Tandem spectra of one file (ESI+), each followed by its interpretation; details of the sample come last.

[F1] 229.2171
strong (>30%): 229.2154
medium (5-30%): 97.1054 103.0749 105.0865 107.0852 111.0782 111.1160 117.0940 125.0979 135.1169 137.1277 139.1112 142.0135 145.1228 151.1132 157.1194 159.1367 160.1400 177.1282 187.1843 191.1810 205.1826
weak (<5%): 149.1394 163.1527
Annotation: Fragments: 159.1367 C9H19O2+, 111.1160 C8H15+, 103.0749 C5H11O2+. Tentative composition C14H29O2+. Retention 457 s.

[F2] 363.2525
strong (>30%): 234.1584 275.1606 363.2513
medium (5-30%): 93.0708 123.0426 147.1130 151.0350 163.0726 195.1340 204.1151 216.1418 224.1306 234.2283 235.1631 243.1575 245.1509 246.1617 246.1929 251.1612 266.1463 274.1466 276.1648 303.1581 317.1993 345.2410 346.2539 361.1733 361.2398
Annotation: Ion C20H36NaO4+, likely [M+Na]+ of C20H36O4; structure open. A better scan would help confirm this. Retention 474 s.

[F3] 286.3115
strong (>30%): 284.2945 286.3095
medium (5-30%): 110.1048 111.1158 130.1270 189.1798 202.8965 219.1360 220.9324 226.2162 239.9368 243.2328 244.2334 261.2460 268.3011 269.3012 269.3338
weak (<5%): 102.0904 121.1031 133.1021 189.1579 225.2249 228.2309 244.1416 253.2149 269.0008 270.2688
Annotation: Tentative composition C18H40NO+. A better scan would help confirm this. Retention 497 s.

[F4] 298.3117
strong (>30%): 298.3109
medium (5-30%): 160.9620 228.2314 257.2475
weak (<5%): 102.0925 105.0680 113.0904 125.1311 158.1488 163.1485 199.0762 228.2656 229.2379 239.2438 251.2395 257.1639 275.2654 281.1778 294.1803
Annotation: Assigned ions: 228.2314 C14H30NO+, 163.1485 C12H19+, 102.0925 C5H12NO+. Tentative composition C19H40NO+. Retention 521 s.

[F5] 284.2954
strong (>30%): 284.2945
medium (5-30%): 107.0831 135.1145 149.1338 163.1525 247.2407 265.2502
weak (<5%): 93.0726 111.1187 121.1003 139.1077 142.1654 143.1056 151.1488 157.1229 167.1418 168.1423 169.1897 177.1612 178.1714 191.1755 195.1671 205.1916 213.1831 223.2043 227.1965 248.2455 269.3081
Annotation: Tentative composition C18H38NO+. Retention 539 s.

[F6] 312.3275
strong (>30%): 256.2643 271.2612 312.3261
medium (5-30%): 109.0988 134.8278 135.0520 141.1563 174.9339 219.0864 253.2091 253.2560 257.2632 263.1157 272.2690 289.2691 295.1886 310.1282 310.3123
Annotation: Tentative composition C20H42NO+. A better scan would help confirm this. Retention 560 s.

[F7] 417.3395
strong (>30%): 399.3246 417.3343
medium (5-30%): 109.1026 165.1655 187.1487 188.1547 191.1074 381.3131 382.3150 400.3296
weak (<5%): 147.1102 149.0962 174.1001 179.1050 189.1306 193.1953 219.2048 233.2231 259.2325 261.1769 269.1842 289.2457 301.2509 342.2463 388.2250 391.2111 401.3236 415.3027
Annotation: Tentative composition C27H45O3+. Retention 568 s.
Possible structures for C27H44O3 [M+H]+ (probability): Secalciferol, C=C1CCC(O)CC1=CC=C1CCCC2(C)C1CCC2C(C)CCC(O)C(C)(C)O: 0.09 | 5alpha,8alpha-epidioxycholest-6-en-3beta-ol, CC(C)CCCC(C)C1CCC2C1(C)CCC1C23C=CC2(CC(O)CCC12C)OO3: 0.06 | none of these: 0.85

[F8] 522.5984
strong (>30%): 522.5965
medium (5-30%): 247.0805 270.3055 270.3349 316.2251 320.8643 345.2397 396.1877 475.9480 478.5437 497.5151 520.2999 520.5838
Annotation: Tentative composition C36H76N+. A better scan would help confirm this. Retention 572 s.

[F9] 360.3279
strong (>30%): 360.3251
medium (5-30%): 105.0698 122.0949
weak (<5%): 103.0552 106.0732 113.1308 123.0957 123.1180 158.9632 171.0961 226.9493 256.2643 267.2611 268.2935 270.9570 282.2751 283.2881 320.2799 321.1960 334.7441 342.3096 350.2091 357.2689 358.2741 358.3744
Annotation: Ion C24H42NO+, likely [M+H]+ of C24H41NO; structure open. Retention 574 s.

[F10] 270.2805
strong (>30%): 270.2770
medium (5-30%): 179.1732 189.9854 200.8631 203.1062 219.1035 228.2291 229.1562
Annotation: Tentative composition C17H36NO+. A better scan would help confirm this. Retention 582 s.

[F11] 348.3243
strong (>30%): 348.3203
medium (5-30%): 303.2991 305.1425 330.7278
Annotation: Ion formula C21H43NNaO+; adduct and structure open. This ion alone may not settle the call. Retention 583 s.

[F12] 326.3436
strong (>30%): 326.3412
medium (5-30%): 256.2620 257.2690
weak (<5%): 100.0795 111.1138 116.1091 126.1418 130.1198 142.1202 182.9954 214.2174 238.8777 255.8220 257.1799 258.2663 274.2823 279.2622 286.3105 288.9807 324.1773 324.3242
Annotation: Tentatively amylamine-C16:0, CCCCCCCCCCCCCCCC(=O)NCCCCC or a related isomer (C21H43NO, [M+H]+). A better scan would help confirm this. Retention 584 s.
Possible structures for C21H43NO [M+H]+ (probability): amylamine-C16:0, CCCCCCCCCCCCCCCC(=O)NCCCCC: 0.10 | N-nonyldodecanamide, CCCCCCCCCCCC(=O)NCCCCCCCCC: 0.08 | N-dodecylnonanamide, CCCCCCCCCCCCNC(=O)CCCCCCCC: 0.06 | none of these: 0.76

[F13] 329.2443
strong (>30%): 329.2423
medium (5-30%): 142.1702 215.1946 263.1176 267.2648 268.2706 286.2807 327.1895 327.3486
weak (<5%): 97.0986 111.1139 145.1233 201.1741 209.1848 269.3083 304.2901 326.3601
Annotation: Tentative composition C20H34NaO2+. This ion alone may not settle the call. Retention 589 s.

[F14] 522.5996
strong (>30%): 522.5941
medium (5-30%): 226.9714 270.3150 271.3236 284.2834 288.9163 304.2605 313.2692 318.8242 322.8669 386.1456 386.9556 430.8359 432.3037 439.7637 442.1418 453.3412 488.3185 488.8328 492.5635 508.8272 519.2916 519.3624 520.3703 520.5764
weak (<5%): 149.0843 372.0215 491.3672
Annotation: Tentative composition C36H76N+. A better scan would help confirm this. Retention 594 s.

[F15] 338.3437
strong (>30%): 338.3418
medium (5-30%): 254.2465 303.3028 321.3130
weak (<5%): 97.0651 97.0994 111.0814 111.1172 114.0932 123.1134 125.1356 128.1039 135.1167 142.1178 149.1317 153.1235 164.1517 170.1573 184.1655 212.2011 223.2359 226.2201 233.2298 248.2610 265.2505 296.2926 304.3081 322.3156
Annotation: Probably FA 22:1 amide, C22H43NO, as [M+H]+. Retention 607 s.

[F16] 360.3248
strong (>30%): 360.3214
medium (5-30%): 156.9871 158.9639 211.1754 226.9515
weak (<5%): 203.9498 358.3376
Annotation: Ion formula C22H43NNaO+; adduct and structure open. This ion alone may not settle the call. Retention 608 s.

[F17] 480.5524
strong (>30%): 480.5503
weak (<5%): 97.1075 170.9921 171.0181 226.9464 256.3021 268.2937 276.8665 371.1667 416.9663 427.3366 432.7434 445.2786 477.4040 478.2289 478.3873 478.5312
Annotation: Tentative composition C33H70N+. A better scan would help confirm this. Retention 619 s.

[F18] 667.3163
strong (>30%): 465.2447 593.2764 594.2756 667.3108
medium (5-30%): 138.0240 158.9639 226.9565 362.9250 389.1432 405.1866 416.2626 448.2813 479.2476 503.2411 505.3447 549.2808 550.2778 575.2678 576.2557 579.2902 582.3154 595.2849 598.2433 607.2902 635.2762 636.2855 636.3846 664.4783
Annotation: Ion C38H43N4O7+, likely [M+H]+ of C38H42N4O7; structure open. A better scan would help confirm this. Retention 623 s.
Possible structures for C38H42N4O7 [M+H]+ (probability): COC(=O)CCC1=C(C)c2cc3[nH]c(cc4nc(cc5[nH]c(cc1n2)c(C)c5CCC(=O)OC)C(CCC(=O)OC)=C4C)c(C)c3C(C)=O: 0.16 | C=Cc1c2[nH]c(c1C)C=C1N=C(C(=C(O)C(=O)OC)C3=NC(=CC4=NC(=C2)C(C)=C4CC)C(C)=C3C(=O)OC)C(CCC(=O)OCC)C1C: 0.04 | CCC1=C(C)C2=NC1=CC1=C(C)C3=C(O)C(C)(C(=O)OC)C(=C4NC(=CC5=NC(=C2)C(CC(=O)OC)=C5C)C(C)C4CCC(=O)OC)C3=N1: 0.03 | none of these: 0.77

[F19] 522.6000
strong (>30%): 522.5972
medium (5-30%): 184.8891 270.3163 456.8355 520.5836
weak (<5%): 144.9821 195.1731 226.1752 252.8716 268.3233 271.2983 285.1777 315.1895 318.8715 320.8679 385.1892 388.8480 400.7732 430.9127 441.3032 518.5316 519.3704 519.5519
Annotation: Tentative composition C36H76N+. A better scan would help confirm this. Retention 636 s.

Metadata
Sample origin: Cyanobacteria
Mass spectrometer: maXis
Preparation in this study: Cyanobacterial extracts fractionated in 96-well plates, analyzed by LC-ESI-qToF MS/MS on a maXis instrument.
Sample: method: LC-ESI-qToF MS/MS, maXis
Title: Cyanobacteria
